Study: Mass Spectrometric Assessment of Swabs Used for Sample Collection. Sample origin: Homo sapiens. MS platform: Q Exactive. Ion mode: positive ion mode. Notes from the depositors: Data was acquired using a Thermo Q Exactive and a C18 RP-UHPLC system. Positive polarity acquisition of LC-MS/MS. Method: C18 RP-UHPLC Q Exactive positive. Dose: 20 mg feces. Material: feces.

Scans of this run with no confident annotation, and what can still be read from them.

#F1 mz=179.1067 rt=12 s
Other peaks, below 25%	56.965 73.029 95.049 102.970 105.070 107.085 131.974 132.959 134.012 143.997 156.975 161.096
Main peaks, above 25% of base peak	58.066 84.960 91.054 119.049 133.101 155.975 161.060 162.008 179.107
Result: Ion C11H15O2+, likely [M+H]+ of C11H14O2; structure open.

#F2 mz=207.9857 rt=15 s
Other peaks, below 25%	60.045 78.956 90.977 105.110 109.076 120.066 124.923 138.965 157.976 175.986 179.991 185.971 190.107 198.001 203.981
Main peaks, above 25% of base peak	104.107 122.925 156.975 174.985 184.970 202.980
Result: Likely inorganic or metal-containing ion. Estimated probability 0.80.

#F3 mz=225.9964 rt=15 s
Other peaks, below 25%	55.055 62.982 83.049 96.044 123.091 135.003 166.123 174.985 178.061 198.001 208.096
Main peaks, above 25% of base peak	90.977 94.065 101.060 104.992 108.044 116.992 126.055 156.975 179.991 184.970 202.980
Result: Neutral losses: CO to 198.001, CH2O2 to 179.991. Formula: undetermined. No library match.

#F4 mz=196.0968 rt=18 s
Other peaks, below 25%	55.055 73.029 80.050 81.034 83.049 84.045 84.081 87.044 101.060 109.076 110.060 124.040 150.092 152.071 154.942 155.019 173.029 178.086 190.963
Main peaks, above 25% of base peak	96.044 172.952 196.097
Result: Composition C10H14NO3+; not identified further. Estimated probability 0.99.
Peaks: 55.055 C4H7+ loss of C6H7NO3; 73.029 C3H5O2+ loss of C7H9NO; 80.050 C5H6N+ loss of C5H8O3; 81.034 C5H5O+ loss of C5H9NO2; 83.049 C5H7O+ loss of C5H7NO2; 84.045 C4H6NO+ loss of C6H8O2; 84.081 C5H10N+ loss of C5H4O3; 87.044 C4H7O2+ loss of C6H7NO; 96.044 C5H6NO+ loss of C5H8O2; 101.060 C5H9O2+ loss of C5H5NO; 110.060 C6H8NO+ loss of C4H6O2; 124.040 C6H6NO2+ loss of C4H8O; 150.092 C9H12NO+ loss of CH2O2; 152.071 C8H10NO2+ loss of C2H4O; 178.086 C10H12NO2+ loss of H2O; 196.097 precursor

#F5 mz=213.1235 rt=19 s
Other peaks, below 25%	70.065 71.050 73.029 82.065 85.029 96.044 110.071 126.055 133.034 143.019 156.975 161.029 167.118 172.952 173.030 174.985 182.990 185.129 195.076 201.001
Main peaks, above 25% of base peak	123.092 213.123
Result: Ion C10H17N2O3+, likely [M+H]+ of C10H16N2O3; structure open. Estimated probability 0.78.
Chance of each structure for C10H16N2O3 [M+H]+: Pro-Pro, O=C(O)C1CCCN1C(=O)C1CCCN1, p=0.12; not listed, p=0.88
Peaks: 70.065 C4H8N+ loss of C6H9NO3; 71.050 C4H7O+ loss of C6H10N2O2; 73.029 C3H5O2+ loss of C7H12N2O; 82.065 C5H8N+ loss of C5H9NO3; 85.029 C4H5O2+ loss of C6H12N2O; 96.044 C5H6NO+ loss of C5H11NO2; 123.092 C7H11N2+ loss of C3H6O3; 126.055 C6H8NO2+ loss of C4H9NO; 167.118 C9H15N2O+ loss of CH2O2; 185.129 C9H17N2O2+ loss of CO; 213.123 precursor

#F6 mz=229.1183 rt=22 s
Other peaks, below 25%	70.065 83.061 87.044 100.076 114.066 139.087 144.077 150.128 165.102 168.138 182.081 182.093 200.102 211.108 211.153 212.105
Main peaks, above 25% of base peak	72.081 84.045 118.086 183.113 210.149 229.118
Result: [M+H]+ of C10H16N2O4; a weak lead is Pyroglutamylvaline, CC(C)C(NC(=O)C1CCC(=O)N1)C(=O)O or something close to it. Estimated probability 0.65.
Chance of each structure for C10H16N2O4 [M+H]+: Pyroglutamylvaline, CC(C)C(NC(=O)C1CCC(=O)N1)C(=O)O, p=0.43; not listed, p=0.57
Peaks: 70.065 C4H8N+ loss of C6H9NO4; 72.081 C4H10N+ loss of C6H7NO4; 83.061 C4H7N2+ loss of C6H10O4; 84.045 C4H6NO+ loss of C6H11NO3; 87.044 C4H7O2+ loss of C6H10N2O2; 100.076 C5H10NO+ loss of C5H7NO3; 118.086 C5H12NO2+ loss of C5H5NO2; 139.087 C7H11N2O+ loss of C3H6O3; 165.102 C9H13N2O+ loss of CH2O2 + H2O; 182.081 C9H12NO3+ loss of CH5NO; 183.113 C9H15N2O2+ loss of CH2O2; 211.108 C10H15N2O3+ loss of H2O; 229.118 precursor

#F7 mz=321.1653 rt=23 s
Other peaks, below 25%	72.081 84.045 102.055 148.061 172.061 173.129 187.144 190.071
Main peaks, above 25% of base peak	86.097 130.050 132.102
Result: Best ion formula, uncertain: C13H25N2O7+. Another ion of the same compound would help confirm this. Estimated probability 0.75.
Peaks: 84.045 C4H6NO+; 86.097 C5H12N+; 130.050 C5H8NO3+ loss of C8H17NO4; 132.102 C6H14NO2+ loss of C7H11NO5; 148.061 C5H10NO4+ loss of C8H15NO3; 172.061 C7H10NO4+ loss of C6H15NO3; 173.129 C8H17N2O2+ loss of C5H8O5; 190.071 C7H12NO5+ loss of C6H13NO2

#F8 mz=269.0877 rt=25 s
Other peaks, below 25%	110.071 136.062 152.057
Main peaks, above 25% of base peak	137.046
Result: Likely Inosine, O=c1nc[nH]c2c1ncn2C1OC(CO)C(O)C1O (C10H12N4O5, [M+H]+). Class: Purine nucleosides. Estimated probability 0.89.
Chance of each structure for C10H12N4O5 [M+H]+: Inosine, O=c1nc[nH]c2c1ncn2C1OC(CO)C(O)C1O, p=0.89; not listed, p=0.11
Peaks: 110.071 C5H8N3+ loss of C5H5NO5; 137.046 C5H5N4O+ (*n1cnc2c(=O)nc[nH]c21)

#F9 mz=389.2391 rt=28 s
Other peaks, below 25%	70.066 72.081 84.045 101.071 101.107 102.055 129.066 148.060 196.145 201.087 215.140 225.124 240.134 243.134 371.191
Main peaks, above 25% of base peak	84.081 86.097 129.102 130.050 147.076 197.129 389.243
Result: [M+H]+ of C17H32N4O6; a weak lead is Lys-Glu-Ile, CCC(C)C(NC(=O)C(CCC(=O)O)NC(=O)C(N)CCCCN)C(=O)O or something close to it. Class: Polypeptides. Estimated probability 0.52.
Peaks: 70.066 C4H8N+; 72.081 C4H10N+; 84.045 C4H6NO+; 84.081 C5H10N+; 86.097 C5H12N+; 101.071 C4H9N2O+; 101.107 C5H13N2+; 102.055 C4H8NO2+; 129.066 C5H9N2O2+; 129.102 C6H13N2O+; 130.050 C5H8NO3+; 147.076 C5H11N2O3+; 148.060 C5H10NO4+; 196.145 C10H18N3O+ loss of C7H15NO5; 197.129 C10H17N2O2+ loss of C7H16N2O4; 201.087 C8H13N2O4+ loss of C9H20N2O2; 215.140 C10H19N2O3+ loss of C7H14N2O3; 225.124 C11H17N2O3+ loss of C6H16N2O3; 240.134 C11H18N3O3+ loss of C6H15NO3; 243.134 C11H19N2O4+ loss of C6H14N2O2; 389.243 precursor

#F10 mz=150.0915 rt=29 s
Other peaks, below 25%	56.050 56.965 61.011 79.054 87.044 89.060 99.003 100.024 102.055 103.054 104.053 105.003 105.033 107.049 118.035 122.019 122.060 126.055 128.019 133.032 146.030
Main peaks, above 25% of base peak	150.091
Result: Best ion formula, uncertain: C9H12NO+. The call may need more than this one scan.

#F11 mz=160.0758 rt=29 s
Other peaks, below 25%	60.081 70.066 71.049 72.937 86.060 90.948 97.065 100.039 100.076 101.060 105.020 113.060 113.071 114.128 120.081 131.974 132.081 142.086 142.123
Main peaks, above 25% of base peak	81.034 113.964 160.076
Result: Best ion formula, uncertain: C10H10NO+.

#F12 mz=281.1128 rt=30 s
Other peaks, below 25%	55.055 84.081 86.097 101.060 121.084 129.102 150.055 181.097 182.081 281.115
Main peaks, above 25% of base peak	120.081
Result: [M+H]+ of C13H16N2O5; a weak lead is H-phe-asp-oh, NC(Cc1ccccc1)C(=O)NC(CC(=O)O)C(=O)O or something close to it. Class: Carboxylic acids and derivatives. Estimated probability 0.68.
Chance of each structure for C13H16N2O5 [M+H]+: H-phe-asp-oh, NC(Cc1ccccc1)C(=O)NC(CC(=O)O)C(=O)O, p=0.68; not listed, p=0.32
Peaks: 84.081 C5H10N+ loss of C8H7NO5; 86.097 C5H12N+ loss of C8H5NO5; 101.060 C5H9O2+ loss of C8H8N2O3; 120.081 C8H10N+ loss of C5H7NO5; 150.055 C8H8NO2+ loss of C5H9NO3; 281.115 precursor

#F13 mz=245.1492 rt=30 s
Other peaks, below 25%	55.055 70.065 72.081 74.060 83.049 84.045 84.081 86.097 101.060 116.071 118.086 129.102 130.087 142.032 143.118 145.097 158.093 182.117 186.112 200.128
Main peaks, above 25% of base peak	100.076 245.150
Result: Best ion formula, uncertain: C11H21N2O4+. This scan alone may not settle the call. Estimated probability 0.89.
Peaks: 55.055 C4H7+ loss of C7H14N2O4; 70.065 C4H8N+ loss of C7H13NO4; 72.081 C4H10N+ loss of C7H11NO4; 74.060 C3H8NO+ loss of C8H13NO3; 83.049 C5H7O+ loss of C6H14N2O3; 84.045 C4H6NO+ loss of C7H15NO3; 84.081 C5H10N+ loss of C6H11NO4; 86.097 C5H12N+ loss of C6H9NO4; 100.076 C5H10NO+ loss of C6H11NO3; 101.060 C5H9O2+ loss of C6H12N2O2; 116.071 C5H10NO2+ loss of C6H11NO2; 118.086 C5H12NO2+ loss of C6H9NO2; 129.102 C6H13N2O+ loss of C5H8O3; 130.087 C6H12NO2+ loss of C5H9NO2; 143.118 C7H15N2O+ loss of C4H6O3; 145.097 C6H13N2O2+ loss of C5H8O2; 182.117 C10H16NO2+ loss of CH5NO2; 186.112 C9H16NO3+ loss of C2H5NO; 200.128 C10H18NO3+ loss of CH3NO; 245.150 precursor

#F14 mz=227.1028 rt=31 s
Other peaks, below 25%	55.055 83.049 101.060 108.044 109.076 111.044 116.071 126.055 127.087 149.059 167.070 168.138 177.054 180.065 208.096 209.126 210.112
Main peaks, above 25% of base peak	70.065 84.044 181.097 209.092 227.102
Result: Likely Cyclo(Pro-Glu), O=C(O)CCC1NC(=O)C2CCCN2C1=O or a close isomer (C10H14N2O4, [M+H]+). Class: Carboxylic acids and derivatives. Estimated probability 0.73.
Chance of each structure for C10H14N2O4 [M+H]+: Cyclo(Pro-Glu), O=C(O)CCC1NC(=O)C2CCCN2C1=O, p=0.73; not listed, p=0.27
Peaks: 55.055 C4H7+ loss of C6H8N2O4; 70.065 C4H8N+ loss of C6H7NO4; 84.044 C4H6NO+ loss of C6H9NO3; 101.060 C5H9O2+ loss of C5H6N2O2; 108.044 C6H6NO+ loss of C4H9NO3; 109.076 C6H9N2+ loss of C4H6O4; 111.044 C6H7O2+ loss of C4H8N2O2; 116.071 C5H10NO2+ loss of C5H5NO2; 126.055 C6H8NO2+ loss of C4H7NO2; 127.087 C6H11N2O+ loss of C4H4O3; 167.070 C9H11O3+ loss of CH4N2O; 181.097 C9H13N2O2+ loss of CH2O2; 209.092 C10H13N2O3+ loss of H2O; 227.102 precursor

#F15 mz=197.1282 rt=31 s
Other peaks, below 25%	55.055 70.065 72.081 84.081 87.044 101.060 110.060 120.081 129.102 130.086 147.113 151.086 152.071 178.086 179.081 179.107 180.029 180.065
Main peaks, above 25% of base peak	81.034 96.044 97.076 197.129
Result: Best ion formula, uncertain: C10H17N2O2+. Estimated probability 0.59.
Peaks: 55.055 C4H7+ loss of C6H10N2O2; 70.065 C4H8N+ loss of C6H9NO2; 72.081 C4H10N+ loss of C6H7NO2; 81.034 C5H5O+ loss of C5H12N2O; 84.081 C5H10N+ loss of C5H7NO2; 87.044 C4H7O2+ loss of C6H10N2; 96.044 C5H6NO+ loss of C5H11NO; 97.076 C5H9N2+ loss of C5H8O2; 101.060 C5H9O2+ loss of C5H8N2; 110.060 C6H8NO+ loss of C4H9NO; 120.081 C8H10N+ loss of C2H7NO2; 129.102 C6H13N2O+ loss of C4H4O; 130.086 C6H12NO2+ loss of C4H5N; 147.113 C6H15N2O2+ loss of C4H2; 151.086 C8H11N2O+ loss of C2H6O; 152.071 C8H10NO2+ loss of C2H7N; 197.129 precursor
